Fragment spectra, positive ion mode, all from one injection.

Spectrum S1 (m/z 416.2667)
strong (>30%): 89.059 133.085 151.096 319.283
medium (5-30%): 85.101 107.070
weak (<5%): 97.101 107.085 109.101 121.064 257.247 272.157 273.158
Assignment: Tentatively 2-[2-(2-dodecoxyethoxy)ethoxy]ethyl hydrogen sulfate, CCCCCCCCCCCCOCCOCCOCCOS(=O)(=O)O or a related isomer (C18H38O7S, [M+NH4]+). Likely class: Organic sulfuric acids and derivatives. Elutes at 641 s.
Structure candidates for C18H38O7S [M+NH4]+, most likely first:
- 2-[2-(2-dodecoxyethoxy)ethoxy]ethyl hydrogen sulfate, CCCCCCCCCCCCOCCOCCOCCOS(=O)(=O)O: 0.70
- none of these: 0.30
Annotated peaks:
- m/z 85.101 C6H13+
- m/z 89.059 C4H9O2+
- m/z 107.070 C4H11O3+
- m/z 151.096 C6H15O4+
- m/z 257.247 C16H33O2+
- m/z 319.283 C18H39O4+

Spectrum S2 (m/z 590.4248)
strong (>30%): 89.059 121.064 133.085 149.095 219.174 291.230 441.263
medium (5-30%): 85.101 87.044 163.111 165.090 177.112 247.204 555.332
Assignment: Tentatively CCCCCCCCCc1ccc(OCCOCCOCCOCCOCCOCCOCCOCCO)cc1 or a related isomer (C31H56O9, [M+NH4]+). Elutes at 641 s.
Structure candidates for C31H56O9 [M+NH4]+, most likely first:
- CCCCCCCCCc1ccc(OCCOCCOCCOCCOCCOCCOCCOCCO)cc1: 0.24
- CCCCCCC(C)(C)c1ccc(OCCOCCOCCOCCOCCOCCOCCOCCO)cc1: 0.08
- CCCCCCCCCc1ccccc1OCCOCCOCCOCCOCCOCCOCCOCCO: 0.08
- none of these: 0.60
Annotated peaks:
- m/z 85.101 C6H13+
- m/z 87.044 C4H7O2+
- m/z 121.064 C8H9O+
- m/z 149.095 C10H13O+
- m/z 163.111 C11H15O+
- m/z 165.090 C10H13O2+
- m/z 219.174 C15H23O+
- m/z 247.204 C17H27O+
- m/z 291.230 C19H31O2+

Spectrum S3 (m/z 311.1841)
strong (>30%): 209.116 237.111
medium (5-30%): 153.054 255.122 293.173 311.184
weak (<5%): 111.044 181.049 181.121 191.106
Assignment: Ion formula probably C17H27O5+. Elutes at 641 s.
Annotated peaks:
- m/z 111.044 C6H7O2+
- m/z 153.054 C8H9O3+
- m/z 181.049 C9H9O4+
- m/z 191.106 C12H15O2+
- m/z 209.116 C12H17O3+
- m/z 237.111 C13H17O4+
- m/z 255.122 C13H19O5+
- m/z 293.173 C17H25O4+
- m/z 311.184 precursor

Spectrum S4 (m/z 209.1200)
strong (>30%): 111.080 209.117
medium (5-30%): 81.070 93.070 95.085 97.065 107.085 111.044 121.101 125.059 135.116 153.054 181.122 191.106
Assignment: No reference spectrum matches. Candidate ion formulas, none certain: C9H21O3S+ 0.48. Elutes at 643 s.

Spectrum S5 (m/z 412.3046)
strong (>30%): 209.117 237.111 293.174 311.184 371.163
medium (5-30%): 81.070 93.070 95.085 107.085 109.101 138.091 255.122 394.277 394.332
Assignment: Ion formula probably C23H42NO5+. Elutes at 643 s.
Annotated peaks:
- m/z 81.070 C6H9+
- m/z 93.070 C7H9+
- m/z 95.085 C7H11+
- m/z 107.085 C8H11+
- m/z 109.101 C8H13+
- m/z 209.117 C12H17O3+
- m/z 255.122 C13H19O5+
- m/z 311.184 C17H27O5+

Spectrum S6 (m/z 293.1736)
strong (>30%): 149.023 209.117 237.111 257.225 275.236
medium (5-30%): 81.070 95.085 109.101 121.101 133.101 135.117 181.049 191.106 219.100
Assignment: C17H25O4+; most likely C17H24O4 as [M+H]+. No structure assigned. Elutes at 643 s.
Annotated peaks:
- m/z 81.070 C6H9+
- m/z 95.085 C7H11+
- m/z 109.101 C8H13+
- m/z 135.117 C10H15+
- m/z 149.023 C8H5O3+
- m/z 181.049 C9H9O4+
- m/z 191.106 C12H15O2+
- m/z 209.117 C12H17O3+
- m/z 219.100 C13H15O3+
- m/z 237.111 C13H17O4+

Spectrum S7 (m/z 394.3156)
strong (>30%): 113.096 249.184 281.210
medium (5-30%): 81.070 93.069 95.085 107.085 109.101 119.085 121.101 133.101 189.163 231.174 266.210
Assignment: C20H44NO6+; most likely C20H40O6 as [M+NH4]+. No structure assigned. A better scan would help confirm this. Elutes at 644 s.
Structure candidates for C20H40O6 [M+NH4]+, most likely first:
- 2-[2-[2-(2-hydroxyethoxy)ethoxy]ethoxy]ethyl dodecanoate, CCCCCCCCCCCC(=O)OCCOCCOCCOCCO: 0.19
- none of these: 0.81
Annotated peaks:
- m/z 81.070 C6H9+
- m/z 93.069 C7H9+
- m/z 95.085 C7H11+
- m/z 107.085 C8H11+
- m/z 109.101 C8H13+
- m/z 113.096 C7H13O+
- m/z 119.085 C9H11+
- m/z 189.163 C14H21+
- m/z 281.210 C17H29O3+

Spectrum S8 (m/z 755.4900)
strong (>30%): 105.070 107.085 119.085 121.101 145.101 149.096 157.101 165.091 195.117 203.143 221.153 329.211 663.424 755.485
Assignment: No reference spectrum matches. No formula scored well. Low-mass fragments fit 157.101 C12H13+, 149.096 C10H13O+, 119.085 C9H11+, 107.085 C8H11+, 105.070 C8H9+. Elutes at 644 s.

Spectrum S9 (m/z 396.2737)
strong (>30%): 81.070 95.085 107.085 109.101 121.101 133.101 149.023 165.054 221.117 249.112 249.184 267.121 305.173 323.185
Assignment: C22H38NO5+; most likely C22H34O5 as [M+NH4]+. No structure assigned. Elutes at 645 s.
Annotated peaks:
- m/z 81.070 C6H9+
- m/z 95.085 C7H11+
- m/z 107.085 C8H11+
- m/z 109.101 C8H13+
- m/z 149.023 C8H5O3+
- m/z 165.054 C9H9O3+
- m/z 221.117 C13H17O3+
- m/z 249.184 C16H25O2+
- m/z 267.121 C14H19O5+
- m/z 323.185 C18H27O5+

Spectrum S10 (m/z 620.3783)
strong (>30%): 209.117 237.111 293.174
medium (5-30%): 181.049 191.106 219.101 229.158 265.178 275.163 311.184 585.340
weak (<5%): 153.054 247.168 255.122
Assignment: Ion formula probably C34H54NO9+. Elutes at 646 s.
Annotated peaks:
- m/z 153.054 C8H9O3+
- m/z 181.049 C9H9O4+
- m/z 191.106 C12H15O2+
- m/z 209.117 C12H17O3+
- m/z 219.101 C13H15O3+
- m/z 229.158 C16H21O+
- m/z 237.111 C13H17O4+
- m/z 265.178 C16H25O3+
- m/z 275.163 C17H23O3+
- m/z 293.174 C17H25O4+
- m/z 311.184 C17H27O5+
- m/z 585.340 C34H49O8+

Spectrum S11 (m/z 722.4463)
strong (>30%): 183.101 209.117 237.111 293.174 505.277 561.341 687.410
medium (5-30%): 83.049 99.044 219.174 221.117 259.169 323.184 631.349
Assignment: C39H64NO11+; most likely C39H60O11 as [M+NH4]+. No structure assigned. Elutes at 646 s.
Annotated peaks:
- m/z 83.049 C5H7O+
- m/z 99.044 C5H7O2+
- m/z 183.101 C10H15O3+
- m/z 209.117 C12H17O3+
- m/z 219.174 C15H23O+
- m/z 221.117 C13H17O3+
- m/z 237.111 C13H17O4+
- m/z 259.169 C17H23O2+
- m/z 293.174 C17H25O4+
- m/z 323.184 C18H27O5+
- m/z 505.277 C28H41O8+
- m/z 561.341 C32H49O8+
- m/z 687.410 C39H59O10+

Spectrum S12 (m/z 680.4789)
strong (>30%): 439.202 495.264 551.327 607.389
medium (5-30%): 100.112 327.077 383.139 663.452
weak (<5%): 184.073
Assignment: Tentatively Tris(2,4-di-tert-butylphenyl)phosphate, CC(C)(C)c1ccc(OP(=O)(Oc2ccc(C(C)(C)C)cc2C(C)(C)C)Oc2ccc(C(C)(C)C)cc2C(C)(C)C)c(C(C)(C)C)c1 (C42H63O4P, [M+NH4]+). Likely class: Organic phosphoric acids and derivatives. Elutes at 647 s.
Structure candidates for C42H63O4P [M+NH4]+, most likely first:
- Tris(2,4-di-tert-butylphenyl)phosphate, CC(C)(C)c1ccc(OP(=O)(Oc2ccc(C(C)(C)C)cc2C(C)(C)C)Oc2ccc(C(C)(C)C)cc2C(C)(C)C)c(C(C)(C)C)c1: 0.53
- none of these: 0.47
Annotated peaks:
- m/z 327.077 C18H16O4P+
- m/z 383.139 C22H24O4P+
- m/z 439.202 C26H32O4P+
- m/z 495.264 C30H40O4P+
- m/z 551.327 C34H48O4P+
- m/z 607.389 C38H56O4P+
- m/z 663.452 C42H64O4P+

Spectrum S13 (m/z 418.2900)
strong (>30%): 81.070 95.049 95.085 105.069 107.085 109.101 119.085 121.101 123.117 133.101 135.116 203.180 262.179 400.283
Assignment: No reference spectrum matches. No formula scored well. Low-mass fragments fit 135.116 C10H15+, 123.117 C9H15+, 119.085 C9H11+, 109.101 C8H13+, 107.085 C8H11+, 105.069 C8H9+, 95.085 C7H11+, 95.049 C6H7O+, 81.070 C6H9+. Elutes at 648 s.

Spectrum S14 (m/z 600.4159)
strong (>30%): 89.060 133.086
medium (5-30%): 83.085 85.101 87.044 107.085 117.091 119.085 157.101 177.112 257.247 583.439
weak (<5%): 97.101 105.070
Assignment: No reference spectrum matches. No formula scored well. Low-mass fragments fit 157.101 C12H13+, 119.085 C9H11+, 117.091 C6H13O2+, 107.085 C8H11+, 89.060 C4H9O2+, 87.044 C4H7O2+, 85.101 C6H13+, 83.085 C6H11+. Elutes at 649 s.

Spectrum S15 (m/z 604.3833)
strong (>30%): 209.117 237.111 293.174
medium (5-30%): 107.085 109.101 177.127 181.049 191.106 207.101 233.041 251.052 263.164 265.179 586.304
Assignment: Ion formula probably C34H54NO8+. Elutes at 649 s.
Annotated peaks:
- m/z 107.085 C8H11+
- m/z 109.101 C8H13+
- m/z 177.127 C12H17O+
- m/z 181.049 C9H9O4+
- m/z 191.106 C12H15O2+
- m/z 207.101 C12H15O3+
- m/z 209.117 C12H17O3+
- m/z 237.111 C13H17O4+
- m/z 263.164 C16H23O3+
- m/z 265.179 C16H25O3+
- m/z 293.174 C17H25O4+

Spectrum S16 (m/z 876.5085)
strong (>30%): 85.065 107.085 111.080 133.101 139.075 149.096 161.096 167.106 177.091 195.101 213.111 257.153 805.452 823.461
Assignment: Tentatively CC1=CC(C)CC2(C)CCC(O2)C23CCC(C)(CC(O2)C2OC(C)(CC2=O)C2OC4(CCCC(O4)C(C)C(=O)OC4CC(C5(O)OCCC(C)C5O)OC4C=C1)CCC2O)O3 or a related isomer (C47H70O14, [M+NH4]+). Elutes at 650 s.
Annotated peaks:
- m/z 85.065 C5H9O+
- m/z 107.085 C8H11+
- m/z 111.080 C7H11O+
- m/z 139.075 C8H11O2+
- m/z 149.096 C10H13O+
- m/z 161.096 C11H13O+
- m/z 167.106 C10H15O2+
- m/z 177.091 C11H13O2+
- m/z 195.101 C11H15O3+
- m/z 213.111 C11H17O4+
- m/z 257.153 C17H21O2+
- m/z 805.452 C47H65O11+
- m/z 823.461 C47H67O12+

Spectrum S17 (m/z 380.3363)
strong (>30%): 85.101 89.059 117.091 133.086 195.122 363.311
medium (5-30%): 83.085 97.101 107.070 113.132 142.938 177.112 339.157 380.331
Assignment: Likely 3,6,9,12-Tetraoxatetracosan-1-ol, CCCCCCCCCCCCOCCOCCOCCOCCO or a close isomer (C20H42O5, [M+NH4]+). Likely class: Organooxygen compounds. Elutes at 651 s.
Structure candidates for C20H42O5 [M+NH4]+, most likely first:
- 3,6,9,12-Tetraoxatetracosan-1-ol, CCCCCCCCCCCCOCCOCCOCCOCCO: 0.41
- CCCCCCCCOCC(C)OCC(C)OCC(C)OCC(C)O: 0.05
- none of these: 0.54
Annotated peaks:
- m/z 83.085 C6H11+
- m/z 85.101 C6H13+
- m/z 97.101 C7H13+
- m/z 107.070 C4H11O3+
- m/z 113.132 C8H17+
- m/z 117.091 C6H13O2+
- m/z 195.122 C8H19O5+
- m/z 363.311 C20H43O5+

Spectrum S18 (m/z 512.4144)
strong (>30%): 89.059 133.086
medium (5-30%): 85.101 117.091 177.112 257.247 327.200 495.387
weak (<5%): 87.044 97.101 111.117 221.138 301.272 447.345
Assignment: Likely Dodecylheptaglycol, CCCCCCCCCCCCOCCOCCOCCOCCOCCOCCOCCO or a close isomer (C26H54O8, [M+NH4]+). Likely class: Organooxygen compounds. Elutes at 651 s.
Structure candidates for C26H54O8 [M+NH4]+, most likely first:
- Dodecylheptaglycol, CCCCCCCCCCCCOCCOCCOCCOCCOCCOCCOCCO: 0.70
- none of these: 0.30
Annotated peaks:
- m/z 85.101 C6H13+
- m/z 87.044 C4H7O2+
- m/z 89.059 C4H9O2+
- m/z 97.101 C7H13+
- m/z 117.091 C6H13O2+
- m/z 177.112 C8H17O4+
- m/z 257.247 C16H33O2+
- m/z 327.200 C14H31O8+
- m/z 495.387 C26H55O8+

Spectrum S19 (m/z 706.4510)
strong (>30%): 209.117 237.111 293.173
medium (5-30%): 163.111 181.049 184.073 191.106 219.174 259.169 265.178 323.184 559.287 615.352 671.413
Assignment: Ion formula probably C39H64NO10+. Elutes at 652 s.
Annotated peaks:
- m/z 163.111 C11H15O+
- m/z 181.049 C9H9O4+
- m/z 184.073 C9H12O4+•
- m/z 191.106 C12H15O2+
- m/z 209.117 C12H17O3+
- m/z 219.174 C15H23O+
- m/z 237.111 C13H17O4+
- m/z 259.169 C17H23O2+
- m/z 265.178 C16H25O3+
- m/z 293.173 C17H25O4+
- m/z 323.184 C18H27O5+
- m/z 671.413 C39H59O9+

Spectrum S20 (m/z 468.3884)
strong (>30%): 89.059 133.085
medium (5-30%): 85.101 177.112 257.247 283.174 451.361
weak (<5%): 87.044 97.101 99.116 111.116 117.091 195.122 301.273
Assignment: C24H54NO7+; most likely C24H50O7 as [M+NH4]+. No structure assigned. Likely class: Organooxygen compounds. Elutes at 652 s.
Structure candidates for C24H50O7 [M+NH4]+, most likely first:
- Hexaethylene glycol monododecyl ether, CCCCCCCCCCCCOCCOCCOCCOCCOCCOCCO: 0.38
- CCCCCCCCCCC(C)OCCOCCOCCOCCOCCOCCO (in silico): 0.05
- none of these: 0.57
Annotated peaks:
- m/z 85.101 C6H13+
- m/z 257.247 C16H33O2+
- m/z 283.174 C12H27O7+
- m/z 451.361 C24H51O7+

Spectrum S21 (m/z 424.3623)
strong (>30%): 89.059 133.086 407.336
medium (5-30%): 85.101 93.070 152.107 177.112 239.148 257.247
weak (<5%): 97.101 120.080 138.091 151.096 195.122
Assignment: Likely Laureth-5, CCCCCCCCCCCCOCCOCCOCCOCCOCCO or a close isomer (C22H46O6, [M+NH4]+). Likely class: Organooxygen compounds. Elutes at 653 s.
Structure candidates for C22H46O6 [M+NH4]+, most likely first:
- Laureth-5, CCCCCCCCCCCCOCCOCCOCCOCCOCCO: 0.81
- none of these: 0.19
Annotated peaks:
- m/z 85.101 C6H13+
- m/z 93.070 C7H9+
- m/z 151.096 C6H15O4+
- m/z 152.107 C9H14NO+
- m/z 239.148 C10H23O6+
- m/z 407.336 C22H47O6+

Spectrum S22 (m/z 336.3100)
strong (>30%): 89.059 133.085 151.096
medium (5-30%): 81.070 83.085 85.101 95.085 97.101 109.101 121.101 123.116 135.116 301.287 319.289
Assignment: Likely Triethylene Glycol Monododecyl Ether, CCCCCCCCCCCCOCCOCCOCCO or a close isomer (C18H38O4, [M+NH4]+). Likely class: Organooxygen compounds. Elutes at 653 s.
Structure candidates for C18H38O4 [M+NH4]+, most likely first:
- Triethylene Glycol Monododecyl Ether, CCCCCCCCCCCCOCCOCCOCCO: 0.78
- 2-[2-[2-(3-methylundecoxy)ethoxy]ethoxy]ethanol, CCCCCCCCC(C)CCOCCOCCOCCO: 0.03
- none of these: 0.19
Annotated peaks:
- m/z 81.070 C6H9+
- m/z 83.085 C6H11+
- m/z 85.101 C6H13+
- m/z 95.085 C7H11+
- m/z 97.101 C7H13+
- m/z 109.101 C8H13+
- m/z 123.116 C9H15+
- m/z 135.116 C10H15+
- m/z 151.096 C6H15O4+

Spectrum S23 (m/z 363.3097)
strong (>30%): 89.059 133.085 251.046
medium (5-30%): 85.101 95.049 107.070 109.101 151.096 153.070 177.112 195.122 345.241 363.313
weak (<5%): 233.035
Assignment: Tentatively 3,6,9,12-Tetraoxatetracosan-1-ol, CCCCCCCCCCCCOCCOCCOCCOCCO or a related isomer (C20H42O5, [M+H]+). Likely class: Organooxygen compounds. Elutes at 654 s.
Structure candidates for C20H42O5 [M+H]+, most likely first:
- 3,6,9,12-Tetraoxatetracosan-1-ol, CCCCCCCCCCCCOCCOCCOCCOCCO: 0.67
- 2-[2-[2-[2-(3-methylundecoxy)ethoxy]ethoxy]ethoxy]ethanol, CCCCCCCCC(C)CCOCCOCCOCCOCCO: 0.04
- none of these: 0.29
Annotated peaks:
- m/z 85.101 C6H13+
- m/z 95.049 C6H7O+
- m/z 107.070 C4H11O3+
- m/z 109.101 C8H13+
- m/z 151.096 C6H15O4+
- m/z 195.122 C8H19O5+
- m/z 363.313 precursor

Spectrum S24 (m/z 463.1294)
strong (>30%): 223.063 225.042 299.060
medium (5-30%): 81.070 91.057 95.085 107.085 133.064 147.116 167.055 281.050 283.029 285.008 355.070
Assignment: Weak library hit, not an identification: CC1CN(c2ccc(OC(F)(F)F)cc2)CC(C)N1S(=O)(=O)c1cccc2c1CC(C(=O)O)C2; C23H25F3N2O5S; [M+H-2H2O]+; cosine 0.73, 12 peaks. No formula scored well. Low-mass fragments fit 147.116 C11H15+, 107.085 C8H11+, 95.085 C7H11+, 81.070 C6H9+. Elutes at 654 s.

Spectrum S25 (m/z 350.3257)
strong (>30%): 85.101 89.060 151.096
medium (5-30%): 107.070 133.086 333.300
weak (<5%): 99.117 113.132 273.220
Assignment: Tentatively 2-[2-(2-tridecoxyethoxy)ethoxy]ethanol, CCCCCCCCCCCCCOCCOCCOCCO or a related isomer (C19H40O4, [M+NH4]+). Likely class: Organooxygen compounds. Elutes at 654 s.
Structure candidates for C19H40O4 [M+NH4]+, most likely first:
- 2-[2-(2-tridecoxyethoxy)ethoxy]ethanol, CCCCCCCCCCCCCOCCOCCOCCO: 0.57
- none of these: 0.43
Annotated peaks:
- m/z 85.101 C6H13+
- m/z 107.070 C4H11O3+
- m/z 151.096 C6H15O4+
- m/z 333.300 C19H41O4+

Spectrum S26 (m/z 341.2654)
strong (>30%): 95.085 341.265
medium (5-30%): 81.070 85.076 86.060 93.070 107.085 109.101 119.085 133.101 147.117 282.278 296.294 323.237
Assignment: C18H38NaO4+; most likely C18H38O4 as [M+Na]+. No structure assigned. Another ion of the same compound would help confirm this. Elutes at 655 s.
Annotated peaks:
- m/z 81.070 C6H9+
- m/z 93.070 C7H9+
- m/z 95.085 C7H11+
- m/z 107.085 C8H11+
- m/z 109.101 C8H13+
- m/z 119.085 C9H11+
- m/z 147.117 C11H15+
- m/z 341.265 precursor

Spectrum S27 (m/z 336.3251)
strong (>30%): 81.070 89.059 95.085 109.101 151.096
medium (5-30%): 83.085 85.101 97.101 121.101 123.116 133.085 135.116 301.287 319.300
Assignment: Ion formula probably C22H42NO+. Elutes at 656 s.
Annotated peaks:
- m/z 81.070 C6H9+
- m/z 83.085 C6H11+
- m/z 85.101 C6H13+
- m/z 95.085 C7H11+
- m/z 97.101 C7H13+
- m/z 109.101 C8H13+
- m/z 123.116 C9H15+
- m/z 135.116 C10H15+
- m/z 301.287 C22H37+

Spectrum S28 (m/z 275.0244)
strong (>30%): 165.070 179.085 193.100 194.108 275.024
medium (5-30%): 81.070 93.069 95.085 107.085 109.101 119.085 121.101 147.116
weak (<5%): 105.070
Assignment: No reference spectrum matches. No formula scored well. Elutes at 657 s.

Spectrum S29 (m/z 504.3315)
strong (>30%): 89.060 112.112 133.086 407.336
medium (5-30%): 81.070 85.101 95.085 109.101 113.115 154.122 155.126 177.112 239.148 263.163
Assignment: Ion formula probably C29H46NO6+. A better scan would help confirm this. Elutes at 657 s.
Annotated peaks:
- m/z 81.070 C6H9+
- m/z 85.101 C6H13+
- m/z 95.085 C7H11+
- m/z 109.101 C8H13+
- m/z 154.122 C9H16NO+
- m/z 239.148 C10H23O6+
- m/z 263.163 C16H23O3+
